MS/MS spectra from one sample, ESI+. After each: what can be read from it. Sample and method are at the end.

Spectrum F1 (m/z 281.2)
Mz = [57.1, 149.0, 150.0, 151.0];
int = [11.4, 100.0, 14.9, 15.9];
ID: Best ion formula, uncertain: C16H25O4+. The call may need more than this one scan. RT 0.5 min.

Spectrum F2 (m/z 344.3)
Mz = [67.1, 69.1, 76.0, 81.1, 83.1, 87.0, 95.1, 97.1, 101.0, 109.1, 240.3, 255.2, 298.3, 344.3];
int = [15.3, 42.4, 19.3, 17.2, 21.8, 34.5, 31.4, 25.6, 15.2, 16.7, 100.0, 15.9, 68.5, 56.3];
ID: Best ion formula, uncertain: C19H38NO4+. The call may need more than this one scan. RT 0.8 min.

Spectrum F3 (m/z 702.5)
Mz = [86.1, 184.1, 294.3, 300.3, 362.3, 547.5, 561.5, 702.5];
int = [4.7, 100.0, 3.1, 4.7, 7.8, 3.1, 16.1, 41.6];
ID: Best ion formula, uncertain: C39H77NO7P+. RT 0.8 min.

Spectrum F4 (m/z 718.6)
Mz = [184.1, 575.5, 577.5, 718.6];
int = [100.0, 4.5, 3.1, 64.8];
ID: Best ion formula, uncertain: C40H81NO7P+. This scan alone may not settle the call. RT 0.8 min.

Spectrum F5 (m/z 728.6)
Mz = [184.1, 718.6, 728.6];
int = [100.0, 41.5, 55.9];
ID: Best ion formula, uncertain: C41H79NO7P+. The call may need more than this one scan. RT 0.8 min.

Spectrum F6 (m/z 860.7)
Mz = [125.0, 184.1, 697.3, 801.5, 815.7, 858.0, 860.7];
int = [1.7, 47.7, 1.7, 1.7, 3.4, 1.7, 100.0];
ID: Ion formula C51H91NO7P+; adduct and structure open. This scan alone may not settle the call. RT 0.8 min.

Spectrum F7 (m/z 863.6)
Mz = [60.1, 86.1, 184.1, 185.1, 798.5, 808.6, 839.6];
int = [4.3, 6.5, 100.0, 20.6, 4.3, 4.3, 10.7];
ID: Best ion formula, uncertain: C49H88N2O8P+. RT 0.8 min.

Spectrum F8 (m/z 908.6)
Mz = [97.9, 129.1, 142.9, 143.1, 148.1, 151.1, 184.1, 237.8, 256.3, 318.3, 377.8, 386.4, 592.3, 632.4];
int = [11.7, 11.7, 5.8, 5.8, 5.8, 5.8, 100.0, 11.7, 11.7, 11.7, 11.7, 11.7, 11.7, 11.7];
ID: Best ion formula, uncertain: C50H87NO11P+. RT 1.1 min.

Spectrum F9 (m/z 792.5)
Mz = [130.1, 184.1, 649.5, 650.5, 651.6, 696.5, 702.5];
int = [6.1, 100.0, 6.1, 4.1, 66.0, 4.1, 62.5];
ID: Tentatively the lipid PS 37:7 (C43H70NO10P, [M+H]+). RT 1.1 min.

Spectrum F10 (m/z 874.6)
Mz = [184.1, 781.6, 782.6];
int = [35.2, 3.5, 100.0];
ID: Best ion formula, uncertain: C51H89NO8P+. RT 1.2 min.

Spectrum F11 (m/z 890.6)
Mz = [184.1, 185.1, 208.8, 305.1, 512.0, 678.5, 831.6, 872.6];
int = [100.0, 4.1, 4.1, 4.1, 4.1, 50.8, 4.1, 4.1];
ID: Best ion formula, uncertain: C48H93NO11P+. RT 1.3 min.

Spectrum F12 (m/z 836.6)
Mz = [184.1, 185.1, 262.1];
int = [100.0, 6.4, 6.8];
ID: Best ion formula, uncertain: C47H83NO9P+. RT 1.6 min.

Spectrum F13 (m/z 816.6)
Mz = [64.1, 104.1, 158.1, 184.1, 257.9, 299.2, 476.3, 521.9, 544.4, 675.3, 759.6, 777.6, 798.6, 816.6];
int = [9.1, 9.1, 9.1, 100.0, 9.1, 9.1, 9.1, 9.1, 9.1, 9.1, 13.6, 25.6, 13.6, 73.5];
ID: Best ion formula, uncertain: C44H84N2O9P+. What was isolated is the M+1 isotope of that ion. RT 1.8 min.

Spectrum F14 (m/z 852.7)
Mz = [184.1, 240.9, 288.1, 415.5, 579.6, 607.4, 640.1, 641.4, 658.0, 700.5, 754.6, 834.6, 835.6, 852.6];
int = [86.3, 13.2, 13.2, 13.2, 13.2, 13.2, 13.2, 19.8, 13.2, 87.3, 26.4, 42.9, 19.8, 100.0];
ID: Best ion formula, uncertain: C49H91NO8P+. RT 1.8 min.

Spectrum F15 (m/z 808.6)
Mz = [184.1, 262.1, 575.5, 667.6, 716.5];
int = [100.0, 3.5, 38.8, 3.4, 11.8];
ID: C42H83NO11P+; most likely C42H82NO11P as [M+H]+. No structure assigned. RT 1.8 min.

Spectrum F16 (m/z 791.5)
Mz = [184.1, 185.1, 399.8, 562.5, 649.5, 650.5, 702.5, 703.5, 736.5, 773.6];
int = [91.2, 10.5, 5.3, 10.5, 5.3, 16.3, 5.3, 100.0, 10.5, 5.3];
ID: Best ion formula, uncertain: C42H80O11P+. This ion alone may not settle the call. RT 1.9 min.

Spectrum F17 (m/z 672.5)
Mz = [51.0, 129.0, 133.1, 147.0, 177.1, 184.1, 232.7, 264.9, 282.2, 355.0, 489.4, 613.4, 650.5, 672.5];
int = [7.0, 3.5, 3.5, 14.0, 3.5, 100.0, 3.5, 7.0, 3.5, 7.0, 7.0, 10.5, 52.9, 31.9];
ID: Best ion formula, uncertain: C33H70NO12+. The call may need more than this one scan. RT 1.9 min.

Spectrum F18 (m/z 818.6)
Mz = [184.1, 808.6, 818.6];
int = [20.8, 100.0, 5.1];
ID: Best ion formula, uncertain: C48H85NO7P+. This scan alone may not settle the call. RT 2.1 min.

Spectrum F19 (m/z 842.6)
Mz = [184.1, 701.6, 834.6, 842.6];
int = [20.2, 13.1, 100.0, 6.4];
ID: Best ion formula, uncertain: C48H86NNaO7P+. This ion alone may not settle the call. RT 2.1 min.

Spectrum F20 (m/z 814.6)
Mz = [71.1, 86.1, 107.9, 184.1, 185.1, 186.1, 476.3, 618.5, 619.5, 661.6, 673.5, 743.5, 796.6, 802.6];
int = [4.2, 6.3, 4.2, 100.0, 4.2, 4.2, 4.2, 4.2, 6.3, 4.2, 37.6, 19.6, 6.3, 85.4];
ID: Tentatively the lipid PC O-40:8;O (C48H82NO8P, [M+H-H2O]+). RT 2.1 min.

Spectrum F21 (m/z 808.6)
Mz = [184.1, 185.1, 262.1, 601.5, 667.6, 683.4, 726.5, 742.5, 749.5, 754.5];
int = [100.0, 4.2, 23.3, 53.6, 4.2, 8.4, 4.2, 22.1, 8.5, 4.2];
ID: Best ion formula, uncertain: C45H79NO9P+. RT 2.2 min.

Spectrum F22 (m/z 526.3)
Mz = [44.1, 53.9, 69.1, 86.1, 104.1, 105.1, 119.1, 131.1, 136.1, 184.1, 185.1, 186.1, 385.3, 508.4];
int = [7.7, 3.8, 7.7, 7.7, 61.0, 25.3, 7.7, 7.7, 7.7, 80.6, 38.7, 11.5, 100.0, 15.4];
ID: Best ion formula, uncertain: C24H49NO9P+. This scan alone may not settle the call. RT 2.7 min.

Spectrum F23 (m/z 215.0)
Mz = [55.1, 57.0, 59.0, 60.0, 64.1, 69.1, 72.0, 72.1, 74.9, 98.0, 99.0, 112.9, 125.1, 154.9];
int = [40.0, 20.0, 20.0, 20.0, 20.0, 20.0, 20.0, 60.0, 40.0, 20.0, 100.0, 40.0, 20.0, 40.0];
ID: Reads as inorganic or metal-containing ion. This scan alone may not settle the call. RT 3.0 min.

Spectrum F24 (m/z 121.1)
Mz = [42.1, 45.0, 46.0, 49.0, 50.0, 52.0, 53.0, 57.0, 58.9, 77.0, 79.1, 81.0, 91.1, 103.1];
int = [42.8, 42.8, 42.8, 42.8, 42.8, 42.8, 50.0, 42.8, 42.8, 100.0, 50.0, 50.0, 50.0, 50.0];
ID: Best ion formula, uncertain: C5H13OS+. RT 3.3 min.

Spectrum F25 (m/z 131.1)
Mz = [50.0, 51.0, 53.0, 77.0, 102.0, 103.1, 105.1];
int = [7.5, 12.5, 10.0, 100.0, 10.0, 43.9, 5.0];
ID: Best ion formula, uncertain: C6H11OS+. RT 3.9 min.

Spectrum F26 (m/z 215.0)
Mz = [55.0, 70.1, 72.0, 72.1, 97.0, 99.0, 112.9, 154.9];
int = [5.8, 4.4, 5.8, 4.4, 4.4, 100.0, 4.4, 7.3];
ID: Reads as inorganic or metal-containing ion. RT 4.7 min.

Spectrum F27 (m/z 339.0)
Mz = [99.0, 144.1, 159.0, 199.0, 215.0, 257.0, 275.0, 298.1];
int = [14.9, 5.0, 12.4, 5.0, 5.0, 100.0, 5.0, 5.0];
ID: Reads as inorganic or metal-containing ion. This scan alone may not settle the call. RT 4.7 min.

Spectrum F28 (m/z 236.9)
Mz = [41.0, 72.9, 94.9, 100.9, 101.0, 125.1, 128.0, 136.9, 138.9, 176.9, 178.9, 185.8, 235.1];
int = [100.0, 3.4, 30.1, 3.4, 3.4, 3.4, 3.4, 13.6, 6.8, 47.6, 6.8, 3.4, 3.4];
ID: Reads as inorganic or metal-containing ion. This scan alone may not settle the call. RT 5.1 min.

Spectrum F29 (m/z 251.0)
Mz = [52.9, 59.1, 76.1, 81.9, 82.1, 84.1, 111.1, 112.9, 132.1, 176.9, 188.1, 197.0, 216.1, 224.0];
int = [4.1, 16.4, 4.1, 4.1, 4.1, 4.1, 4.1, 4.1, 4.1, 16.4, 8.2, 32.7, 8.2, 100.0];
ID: Reads as inorganic or metal-containing ion. This scan alone may not settle the call. RT 5.2 min.

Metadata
Organism: Homo sapiens
Instrument: ABI Sciex 6600 TripleTOF
Study design: Untargeted metabolomics of MCF-7 breast cancer cells comparing control cells with YEATS4 knockdown cells. The study tests how this histone crotonylation reader affects fatty acid metabolism. Pooled QC samples were also run.
This injection: genotype: wild type; material: breast cancer cells; strain: MCF-7; treatment: Wild-type; chromatography: Reversed phase; ACQUITY UPLC BEH Amide (100 x 2.1mm,1.7um)
Project: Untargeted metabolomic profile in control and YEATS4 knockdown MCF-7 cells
